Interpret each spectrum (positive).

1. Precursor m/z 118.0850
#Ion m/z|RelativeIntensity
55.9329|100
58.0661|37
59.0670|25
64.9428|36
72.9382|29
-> Composition C5H12NO2+; not identified further. This scan alone may not settle the call. Some main peaks are unassigned, so the spectrum may be mixed. It comes off at 0.3 min.

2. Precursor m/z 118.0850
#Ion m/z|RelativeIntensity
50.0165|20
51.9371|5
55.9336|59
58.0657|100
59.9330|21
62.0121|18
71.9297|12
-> Best ion formula, uncertain: C5H12NO2+. Likely class: Carboxylic acids and derivatives. It comes off at 0.1 min.
Peak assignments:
  58.0657: C3H8N+ (C2H4O2 lost)

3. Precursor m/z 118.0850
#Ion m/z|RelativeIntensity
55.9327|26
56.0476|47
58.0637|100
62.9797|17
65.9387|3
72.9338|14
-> Composition C5H12NO2+; not identified further. This scan alone may not settle the call. Some main peaks are unassigned, so the spectrum may be mixed. It comes off at 0.5 min.

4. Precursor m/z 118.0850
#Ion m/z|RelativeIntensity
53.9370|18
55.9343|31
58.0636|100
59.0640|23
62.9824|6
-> Best ion formula, uncertain: C5H12NO2+. It comes off at 0.4 min.
Peak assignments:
  58.0636: C3H8N+ (C2H4O2 lost)

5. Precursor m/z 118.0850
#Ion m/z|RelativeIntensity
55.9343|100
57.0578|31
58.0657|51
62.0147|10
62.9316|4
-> Best ion formula, uncertain: C5H12NO2+. Some main peaks are unassigned, so the spectrum may be mixed. It comes off at 0.2 min.

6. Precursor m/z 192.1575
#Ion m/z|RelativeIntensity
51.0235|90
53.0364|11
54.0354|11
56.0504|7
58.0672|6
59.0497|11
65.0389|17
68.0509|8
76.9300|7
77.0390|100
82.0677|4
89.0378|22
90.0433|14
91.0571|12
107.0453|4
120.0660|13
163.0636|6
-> Best ion formula, uncertain: C9H22NO3+. This scan alone may not settle the call. It comes off at 0.4 min.
Peak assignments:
  120.0660: C4H10NO3+ (C5H12 lost)
  77.0390: C6H5+
  65.0389: C5H5+
  59.0497: C3H7O+
  56.0504: C3H6N+
  51.0235: C4H3+
Chance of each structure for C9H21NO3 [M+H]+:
  0.14 Triisopropanolamine, CC(O)CN(CC(C)O)CC(C)O
  0.86 something else

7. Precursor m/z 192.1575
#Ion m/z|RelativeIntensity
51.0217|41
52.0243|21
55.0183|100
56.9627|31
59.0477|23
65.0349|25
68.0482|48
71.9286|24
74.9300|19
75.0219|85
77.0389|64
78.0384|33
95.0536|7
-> Best ion formula, uncertain: C9H22NO3+. This scan alone may not settle the call. It comes off at 0.4 min.
Peak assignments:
  77.0389: C6H5+
  68.0482: C4H6N+
  59.0477: C3H7O+
  55.0183: C3H3O+
  51.0217: C4H3+
Chance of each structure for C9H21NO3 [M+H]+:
  0.14 Triisopropanolamine, CC(O)CN(CC(C)O)CC(C)O
  0.86 something else

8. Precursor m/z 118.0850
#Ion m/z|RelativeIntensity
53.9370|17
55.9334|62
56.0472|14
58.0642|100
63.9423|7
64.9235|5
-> Composition C5H12NO2+; not identified further. This scan alone may not settle the call. It comes off at 0.2 min.
Peak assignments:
  58.0642: C3H8N+ (C2H4O2 lost)

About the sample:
Organism or sample type: Antarctic bacteria
Instrument: Agilent QTOF
Sample: medium: ES; treatment: sodium nitroprusside (SNP)
Data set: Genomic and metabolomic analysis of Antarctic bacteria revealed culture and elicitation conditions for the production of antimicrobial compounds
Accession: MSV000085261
